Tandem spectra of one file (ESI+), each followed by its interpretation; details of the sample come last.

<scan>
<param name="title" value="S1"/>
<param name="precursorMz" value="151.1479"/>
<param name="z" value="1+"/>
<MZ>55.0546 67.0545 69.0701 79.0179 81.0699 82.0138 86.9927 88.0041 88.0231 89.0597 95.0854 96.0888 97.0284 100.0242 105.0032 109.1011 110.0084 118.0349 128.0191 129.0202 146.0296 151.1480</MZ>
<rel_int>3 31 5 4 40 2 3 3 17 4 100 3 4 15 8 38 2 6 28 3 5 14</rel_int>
<ann>"" "C5H7+" "C5H9+" "" "C6H9+" "" "" "" "" "" "C7H11+" "" "" "" "" "C8H13+" "" "" "" "" "" "C11H19+ (precursor)"</ann>
</scan>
Ion formula C11H19+; adduct and structure open. A better scan would help confirm this. Estimated probability 0.98. tR 5.9 min.

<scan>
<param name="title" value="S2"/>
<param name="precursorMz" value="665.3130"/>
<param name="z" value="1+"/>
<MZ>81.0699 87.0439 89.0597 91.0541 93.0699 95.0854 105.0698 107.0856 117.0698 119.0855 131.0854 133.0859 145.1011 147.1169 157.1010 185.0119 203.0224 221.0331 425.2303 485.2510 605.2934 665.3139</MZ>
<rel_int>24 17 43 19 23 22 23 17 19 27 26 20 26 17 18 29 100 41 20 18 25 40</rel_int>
<ann>"C6H9+" "C4H7O2+" "C4H9O2+" "C7H7+" "C7H9+" "C7H11+" "C8H9+" "C8H11+" "C9H9+" "C9H11+" "C10H11+" "" "C11H13+" "C11H15+" "C12H13+" "" "" "" "C24H34NaO5+" "C26H38NaO7+" "C30H46NaO11+" "C32H50NaO13+ (precursor)"</ann>
</scan>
Ion C32H50NaO13+, likely [M+Na]+ of C32H50O13; structure open. Another ion of the same compound would help confirm this. Estimated probability 0.83. tR 5.9 min.

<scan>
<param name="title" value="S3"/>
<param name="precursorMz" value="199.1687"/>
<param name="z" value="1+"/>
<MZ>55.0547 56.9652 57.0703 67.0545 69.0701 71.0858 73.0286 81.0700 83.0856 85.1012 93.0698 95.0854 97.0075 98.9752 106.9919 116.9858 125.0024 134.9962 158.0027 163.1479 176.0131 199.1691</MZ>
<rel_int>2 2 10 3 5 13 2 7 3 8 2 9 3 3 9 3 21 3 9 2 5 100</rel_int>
<ann>"C4H7+" "" "C4H9+" "C5H7+" "C5H9+" "C5H11+" "C3H5O2+" "C6H9+" "C6H11+" "C6H13+" "C7H9+" "C7H11+" "" "" "" "" "" "" "" "C12H19+" "" "C12H23O2+ (precursor)"</ann>
</scan>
Tentative composition C12H23O2+. Estimated probability 0.83. tR 5.9 min.

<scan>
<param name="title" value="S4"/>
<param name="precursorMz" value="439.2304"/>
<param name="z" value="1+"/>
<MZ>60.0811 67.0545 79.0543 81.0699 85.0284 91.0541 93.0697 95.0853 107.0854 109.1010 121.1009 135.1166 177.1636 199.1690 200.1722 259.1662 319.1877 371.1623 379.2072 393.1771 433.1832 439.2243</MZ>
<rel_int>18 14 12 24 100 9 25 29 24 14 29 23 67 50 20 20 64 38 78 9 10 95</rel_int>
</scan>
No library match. No confident formula. Precursor loses C6H12O6 to 259.1662. Fragments with one fitting formula: 135.1166 C10H15+, 121.1009 C9H13+, 109.1010 C8H13+, 107.0854 C8H11+, 95.0853 C7H11+, 93.0697 C7H9+, 91.0541 C7H7+, 85.0284 C4H5O2+, 81.0699 C6H9+, 79.0543 C6H7+, 67.0545 C5H7+, 60.0811 C3H10N+. tR 5.9 min.

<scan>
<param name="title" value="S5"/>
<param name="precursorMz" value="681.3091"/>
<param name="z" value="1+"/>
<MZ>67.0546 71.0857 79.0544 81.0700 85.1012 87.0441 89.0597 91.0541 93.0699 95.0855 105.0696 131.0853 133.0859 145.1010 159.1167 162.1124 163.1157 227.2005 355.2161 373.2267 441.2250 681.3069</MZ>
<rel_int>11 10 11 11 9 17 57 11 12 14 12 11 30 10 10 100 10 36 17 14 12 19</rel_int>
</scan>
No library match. No confident formula. Fragments with one fitting formula: 159.1167 C12H15+, 145.1010 C11H13+, 131.0853 C10H11+, 105.0696 C8H9+, 95.0855 C7H11+, 93.0699 C7H9+, 91.0541 C7H7+, 89.0597 C4H9O2+, 87.0441 C4H7O2+, 85.1012 C6H13+, 81.0700 C6H9+, 79.0544 C6H7+, 71.0857 C5H11+, 67.0546 C5H7+. tR 5.9 min.

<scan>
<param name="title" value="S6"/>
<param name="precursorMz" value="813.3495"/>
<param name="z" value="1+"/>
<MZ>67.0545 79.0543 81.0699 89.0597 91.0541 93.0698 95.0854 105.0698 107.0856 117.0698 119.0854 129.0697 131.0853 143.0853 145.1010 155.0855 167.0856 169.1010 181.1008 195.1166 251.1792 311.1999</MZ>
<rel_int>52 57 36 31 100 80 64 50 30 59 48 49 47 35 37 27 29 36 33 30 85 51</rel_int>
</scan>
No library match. No confident formula. Fragments with one fitting formula: 169.1010 C13H13+, 155.0855 C12H11+, 145.1010 C11H13+, 143.0853 C11H11+, 131.0853 C10H11+, 129.0697 C10H9+, 119.0854 C9H11+, 117.0698 C9H9+, 107.0856 C8H11+, 105.0698 C8H9+, 95.0854 C7H11+, 93.0698 C7H9+, 91.0541 C7H7+, 89.0597 C4H9O2+, 81.0699 C6H9+, 79.0543 C6H7+, 67.0545 C5H7+. tR 5.9 min.

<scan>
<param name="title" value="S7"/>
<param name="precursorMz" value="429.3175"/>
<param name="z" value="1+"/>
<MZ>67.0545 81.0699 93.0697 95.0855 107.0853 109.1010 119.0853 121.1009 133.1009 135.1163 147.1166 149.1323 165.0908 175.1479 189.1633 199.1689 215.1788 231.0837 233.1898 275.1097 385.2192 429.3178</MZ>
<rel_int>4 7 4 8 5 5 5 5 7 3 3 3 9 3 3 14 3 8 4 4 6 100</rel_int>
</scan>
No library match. No confident formula. Fragments with one fitting formula: 149.1323 C11H17+, 147.1166 C11H15+, 135.1163 C10H15+, 121.1009 C9H13+, 119.0853 C9H11+, 109.1010 C8H13+, 107.0853 C8H11+, 95.0855 C7H11+, 93.0697 C7H9+, 81.0699 C6H9+, 67.0545 C5H7+. tR 5.9 min.

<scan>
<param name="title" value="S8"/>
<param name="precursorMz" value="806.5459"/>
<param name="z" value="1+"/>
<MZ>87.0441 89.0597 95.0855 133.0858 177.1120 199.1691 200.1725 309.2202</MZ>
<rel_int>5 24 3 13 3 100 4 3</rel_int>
<ann>"C4H7O2+" "C4H9O2+ from *CCOCCO" "" "" "" "C12H23O2+ from *CCOC(=O)CCCCCCCCC" "" ""</ann>
</scan>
Likely CCCCCCCCCC(=O)OCCOCCOCCOCCOCCOCCOCCOCCOCCOCCOCCOCCOCCOCCO (C38H76O16, [M+NH4]+). Estimated probability 0.73. tR 5.9 min.
Candidates for C38H76O16 [M+NH4]+, with the chance of each: CCCCCCCCCC(=O)OCCOCCOCCOCCOCCOCCOCCOCCOCCOCCOCCOCCOCCOCCO: 0.73; not listed: 0.27

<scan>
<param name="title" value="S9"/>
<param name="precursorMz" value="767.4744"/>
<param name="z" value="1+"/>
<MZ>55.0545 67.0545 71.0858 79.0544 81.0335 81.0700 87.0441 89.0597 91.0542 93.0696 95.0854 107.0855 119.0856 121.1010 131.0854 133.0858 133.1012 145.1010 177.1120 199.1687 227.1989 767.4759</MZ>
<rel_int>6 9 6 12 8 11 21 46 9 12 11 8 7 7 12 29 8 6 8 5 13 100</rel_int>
<ann>"C4H7+" "C5H7+" "C5H11+" "C6H7+" "C5H5O+" "C6H9+" "C4H7O2+" "C4H9O2+" "C7H7+" "C7H9+" "C7H11+" "C8H11+" "C9H11+" "C9H13+" "C10H11+" "" "" "C11H13+" "C8H17O4+" "C12H23O2+" "" "C36H72NaO15+ (precursor)"</ann>
</scan>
Ion C36H72NaO15+, likely [M+Na]+ of C36H72O15; structure open. A better scan would help confirm this. Estimated probability 0.73. tR 5.9 min.
Candidates for C36H72O15 [M+Na]+, with the chance of each: CCCCCCCCCC(=O)OCCOCCOCCOCCOCCOCCOCCOCCOCCOCCOCCOCCOCCO: 0.38; not listed: 0.62

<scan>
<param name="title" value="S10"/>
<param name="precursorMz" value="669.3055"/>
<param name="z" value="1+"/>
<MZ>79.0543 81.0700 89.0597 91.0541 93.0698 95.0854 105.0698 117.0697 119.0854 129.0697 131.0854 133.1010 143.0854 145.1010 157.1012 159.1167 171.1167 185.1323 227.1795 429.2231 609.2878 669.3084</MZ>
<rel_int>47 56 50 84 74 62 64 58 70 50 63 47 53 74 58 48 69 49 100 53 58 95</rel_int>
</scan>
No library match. Ranked ion formulas (unconfirmed): C40H45O9+ 0.33. Precursor loses C2H4O2 to 609.2878. Fragments with one fitting formula: 171.1167 C13H15+, 159.1167 C12H15+, 157.1012 C12H13+, 145.1010 C11H13+, 143.0854 C11H11+, 131.0854 C10H11+, 129.0697 C10H9+, 119.0854 C9H11+, 117.0697 C9H9+, 105.0698 C8H9+, 95.0854 C7H11+, 93.0698 C7H9+, 91.0541 C7H7+, 89.0597 C4H9O2+, 81.0700 C6H9+, 79.0543 C6H7+. tR 6.0 min.

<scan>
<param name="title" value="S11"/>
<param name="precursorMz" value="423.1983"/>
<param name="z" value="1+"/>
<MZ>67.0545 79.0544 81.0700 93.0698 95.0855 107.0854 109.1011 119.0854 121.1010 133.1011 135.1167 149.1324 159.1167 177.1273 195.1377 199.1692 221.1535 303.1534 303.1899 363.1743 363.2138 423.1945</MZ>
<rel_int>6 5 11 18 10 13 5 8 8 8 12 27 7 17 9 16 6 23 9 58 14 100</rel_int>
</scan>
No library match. Ranked ion formulas (unconfirmed): C17H31N2O10+ 0.08. Fragments with one fitting formula: 159.1167 C12H15+, 149.1324 C11H17+, 135.1167 C10H15+, 121.1010 C9H13+, 119.0854 C9H11+, 109.1011 C8H13+, 107.0854 C8H11+, 95.0855 C7H11+, 93.0698 C7H9+, 81.0700 C6H9+, 79.0544 C6H7+, 67.0545 C5H7+. tR 6.0 min.

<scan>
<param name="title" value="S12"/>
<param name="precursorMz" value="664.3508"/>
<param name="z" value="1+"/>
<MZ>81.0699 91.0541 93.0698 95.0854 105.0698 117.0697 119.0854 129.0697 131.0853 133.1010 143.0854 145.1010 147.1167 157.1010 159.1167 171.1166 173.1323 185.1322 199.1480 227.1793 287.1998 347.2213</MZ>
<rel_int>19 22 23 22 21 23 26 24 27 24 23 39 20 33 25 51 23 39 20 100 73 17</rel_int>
<ann>"C6H9+" "C7H7+" "C7H9+" "C7H11+" "C8H9+" "C9H9+" "C9H11+" "C10H9+" "C10H11+" "" "C11H11+" "C11H13+" "C11H15+" "C12H13+" "C12H15+" "C13H15+" "C13H17+" "C14H17+" "C15H19+" "C17H23+" "C19H27O2+" "C21H31O4+"</ann>
</scan>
Tentative composition C31H54NO14+. The call may need more than this one scan. Estimated probability 0.68. tR 6.0 min.

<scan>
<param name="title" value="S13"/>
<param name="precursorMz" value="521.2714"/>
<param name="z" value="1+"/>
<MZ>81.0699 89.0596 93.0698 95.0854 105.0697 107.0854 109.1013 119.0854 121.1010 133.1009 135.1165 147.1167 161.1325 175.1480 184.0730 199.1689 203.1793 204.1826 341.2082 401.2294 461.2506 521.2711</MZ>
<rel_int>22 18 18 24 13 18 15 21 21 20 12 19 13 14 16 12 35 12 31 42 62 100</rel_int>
<ann>"C6H9+" "C4H9O2+" "C7H9+" "C7H11+" "C8H9+" "C8H11+" "C8H13+" "C9H11+" "C9H13+" "" "C10H15+" "C11H15+" "C12H17+" "C13H19+" "C9H12O4+•" "C12H23O2+" "C15H23+" "" "C20H30NaO3+" "C22H34NaO5+" "C24H38NaO7+" "C26H42NaO9+ (precursor)"</ann>
</scan>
Tentative composition C26H42NaO9+. Estimated probability 0.63. tR 6.0 min.

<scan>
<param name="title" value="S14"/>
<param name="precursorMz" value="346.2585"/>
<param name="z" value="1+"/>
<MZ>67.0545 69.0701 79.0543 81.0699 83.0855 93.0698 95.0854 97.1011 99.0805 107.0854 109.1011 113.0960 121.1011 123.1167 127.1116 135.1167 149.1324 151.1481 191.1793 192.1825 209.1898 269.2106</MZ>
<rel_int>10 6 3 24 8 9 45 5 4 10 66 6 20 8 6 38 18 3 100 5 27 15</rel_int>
<ann>"C5H7+" "C5H9+" "" "C6H9+" "C6H11+" "C7H9+" "C7H11+" "C7H13+" "" "C8H11+" "C8H13+" "C7H13O+" "C9H13+" "C9H15+" "C8H15O+" "C10H15+" "C11H17+" "" "" "" "C14H25O+" "C16H29O3+"</ann>
</scan>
Ion C18H36NO5+, likely [M+NH4]+ of C18H32O5; structure open. Estimated probability 0.96. tR 6.0 min.

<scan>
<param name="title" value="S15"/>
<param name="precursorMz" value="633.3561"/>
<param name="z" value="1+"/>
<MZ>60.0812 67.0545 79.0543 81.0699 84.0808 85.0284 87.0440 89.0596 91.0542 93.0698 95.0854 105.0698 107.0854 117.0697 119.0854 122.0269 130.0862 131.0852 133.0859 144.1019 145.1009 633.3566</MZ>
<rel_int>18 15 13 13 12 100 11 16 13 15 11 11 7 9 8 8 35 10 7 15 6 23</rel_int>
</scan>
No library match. Ranked ion formulas (unconfirmed): C34H53N2O7S+ 0.10. Fragments with one fitting formula: 145.1009 C11H13+, 131.0852 C10H11+, 119.0854 C9H11+, 117.0697 C9H9+, 107.0854 C8H11+, 105.0698 C8H9+, 95.0854 C7H11+, 93.0698 C7H9+, 91.0542 C7H7+, 89.0596 C4H9O2+, 87.0440 C4H7O2+, 85.0284 C4H5O2+, 84.0808 C5H10N+, 81.0699 C6H9+, 79.0543 C6H7+, 67.0545 C5H7+, 60.0812 C3H10N+. tR 6.0 min.

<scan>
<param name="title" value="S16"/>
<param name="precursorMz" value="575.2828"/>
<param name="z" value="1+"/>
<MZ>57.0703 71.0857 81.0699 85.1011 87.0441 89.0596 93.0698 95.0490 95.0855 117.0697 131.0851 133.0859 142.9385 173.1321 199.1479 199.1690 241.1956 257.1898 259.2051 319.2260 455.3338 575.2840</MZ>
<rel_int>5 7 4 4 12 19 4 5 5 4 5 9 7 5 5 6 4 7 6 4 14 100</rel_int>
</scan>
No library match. No confident formula. Fragments with one fitting formula: 173.1321 C13H17+, 131.0851 C10H11+, 117.0697 C9H9+, 95.0855 C7H11+, 93.0698 C7H9+, 89.0596 C4H9O2+, 87.0441 C4H7O2+, 85.1011 C6H13+, 81.0699 C6H9+, 71.0857 C5H11+, 57.0703 C4H9+. tR 6.0 min.

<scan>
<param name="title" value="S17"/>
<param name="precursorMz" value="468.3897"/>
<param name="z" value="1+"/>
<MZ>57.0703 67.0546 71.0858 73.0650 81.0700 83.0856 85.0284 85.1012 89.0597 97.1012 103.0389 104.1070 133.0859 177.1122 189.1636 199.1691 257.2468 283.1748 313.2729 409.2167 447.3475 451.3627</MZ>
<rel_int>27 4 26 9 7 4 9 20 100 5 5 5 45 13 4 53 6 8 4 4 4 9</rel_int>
<ann>"C4H9+" "" "C5H11+" "C4H9O+" "C6H9+" "" "C4H5O2+" "C6H13+" "" "C7H13+" "C4H7O3+" "" "" "" "C14H21+" "C12H23O2+" "C16H33O2+" "C12H27O7+" "" "" "" "C24H51O7+"</ann>
</scan>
Tentatively Hexaethylene glycol monododecyl ether, CCCCCCCCCCCCOCCOCCOCCOCCOCCOCCO or a related isomer (C24H50O7, [M+NH4]+). Class: Organooxygen compounds. Estimated probability 0.53. tR 6.0 min.
Candidates for C24H50O7 [M+NH4]+, with the chance of each: Hexaethylene glycol monododecyl ether, CCCCCCCCCCCCOCCOCCOCCOCCOCCOCCO: 0.53; not listed: 0.47

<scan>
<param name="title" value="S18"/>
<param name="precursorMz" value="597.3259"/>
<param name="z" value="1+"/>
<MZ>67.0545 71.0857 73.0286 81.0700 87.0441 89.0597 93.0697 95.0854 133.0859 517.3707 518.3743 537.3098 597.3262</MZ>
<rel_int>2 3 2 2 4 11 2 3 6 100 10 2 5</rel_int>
<ann>"" "" "" "" "C4H7O2+" "C4H9O2+" "" "" "" "C26H54NaO8+" "" "" "C26H54NaO11S+ (precursor)"</ann>
</scan>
Tentative composition C26H54NaO11S+. Another ion of the same compound would help confirm this. Estimated probability 0.68. tR 6.0 min.

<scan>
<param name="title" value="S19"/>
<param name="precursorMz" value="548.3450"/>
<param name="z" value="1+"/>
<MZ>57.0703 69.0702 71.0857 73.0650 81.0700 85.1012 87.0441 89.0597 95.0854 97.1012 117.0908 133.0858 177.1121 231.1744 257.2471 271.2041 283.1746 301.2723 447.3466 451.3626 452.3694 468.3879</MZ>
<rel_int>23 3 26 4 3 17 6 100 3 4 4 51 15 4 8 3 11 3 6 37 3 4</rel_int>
<ann>"C4H9+" "" "C5H11+" "C4H9O+" "" "C6H13+" "C4H7O2+" "C4H9O2+" "" "C7H13+" "" "" "C8H17O4+" "C16H23O+" "C16H33O2+" "" "C12H27O7+" "" "" "C24H51O7+" "" ""</ann>
</scan>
Tentatively CCCCCCCCCCCCOCCOCCOCCOCCOCCOCCOS(=O)(=O)O or a related isomer (C24H50O10S, [M+NH4]+). Estimated probability 0.58. tR 6.0 min.
Candidates for C24H50O10S [M+NH4]+, with the chance of each: CCCCCCCCCCCCOCCOCCOCCOCCOCCOCCOS(=O)(=O)O: 0.58; not listed: 0.42

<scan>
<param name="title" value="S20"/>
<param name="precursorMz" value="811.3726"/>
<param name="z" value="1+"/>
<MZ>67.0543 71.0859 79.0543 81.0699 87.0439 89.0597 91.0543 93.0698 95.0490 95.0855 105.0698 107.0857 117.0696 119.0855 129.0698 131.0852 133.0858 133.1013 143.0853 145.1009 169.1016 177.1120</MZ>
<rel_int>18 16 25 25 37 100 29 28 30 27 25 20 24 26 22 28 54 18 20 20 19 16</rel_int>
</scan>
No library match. No confident formula. Fragments with one fitting formula: 169.1016 C13H13+, 145.1009 C11H13+, 143.0853 C11H11+, 131.0852 C10H11+, 129.0698 C10H9+, 119.0855 C9H11+, 117.0696 C9H9+, 107.0857 C8H11+, 105.0698 C8H9+, 95.0855 C7H11+, 93.0698 C7H9+, 91.0543 C7H7+, 89.0597 C4H9O2+, 87.0439 C4H7O2+, 81.0699 C6H9+, 79.0543 C6H7+, 71.0859 C5H11+, 67.0543 C5H7+. tR 6.0 min.

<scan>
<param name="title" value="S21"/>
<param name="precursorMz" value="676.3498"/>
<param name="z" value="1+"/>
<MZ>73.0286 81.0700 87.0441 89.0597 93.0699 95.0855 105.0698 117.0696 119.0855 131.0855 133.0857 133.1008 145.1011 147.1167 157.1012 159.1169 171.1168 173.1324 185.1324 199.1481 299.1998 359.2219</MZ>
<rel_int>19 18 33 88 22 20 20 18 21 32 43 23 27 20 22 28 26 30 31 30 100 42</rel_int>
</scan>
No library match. Ranked ion formulas (unconfirmed): C32H54NO14+ 0.15. Fragments with one fitting formula: 173.1324 C13H17+, 171.1168 C13H15+, 159.1169 C12H15+, 157.1012 C12H13+, 147.1167 C11H15+, 145.1011 C11H13+, 131.0855 C10H11+, 119.0855 C9H11+, 117.0696 C9H9+, 105.0698 C8H9+, 95.0855 C7H11+, 93.0699 C7H9+, 89.0597 C4H9O2+, 87.0441 C4H7O2+, 81.0700 C6H9+, 73.0286 C3H5O2+. tR 6.0 min.

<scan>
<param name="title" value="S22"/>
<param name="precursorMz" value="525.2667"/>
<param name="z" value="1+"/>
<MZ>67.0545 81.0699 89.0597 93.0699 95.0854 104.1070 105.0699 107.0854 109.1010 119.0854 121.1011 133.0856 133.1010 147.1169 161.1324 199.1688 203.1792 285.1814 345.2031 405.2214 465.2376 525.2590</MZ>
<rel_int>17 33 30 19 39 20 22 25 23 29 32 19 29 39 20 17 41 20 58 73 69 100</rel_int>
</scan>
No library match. No confident formula. Precursor loses C6H12O6 to 345.2031. Fragments with one fitting formula: 161.1324 C12H17+, 147.1169 C11H15+, 121.1011 C9H13+, 119.0854 C9H11+, 109.1010 C8H13+, 107.0854 C8H11+, 105.0699 C8H9+, 104.1070 C5H14NO+, 95.0854 C7H11+, 93.0699 C7H9+, 89.0597 C4H9O2+, 81.0699 C6H9+, 67.0545 C5H7+. tR 6.0 min.

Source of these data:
Organism: Homo sapiens
Acquired on: Q Exactive
Study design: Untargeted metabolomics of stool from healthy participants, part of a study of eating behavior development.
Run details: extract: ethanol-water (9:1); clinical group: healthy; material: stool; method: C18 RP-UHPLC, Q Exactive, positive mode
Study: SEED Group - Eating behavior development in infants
Keywords: Metabolomics
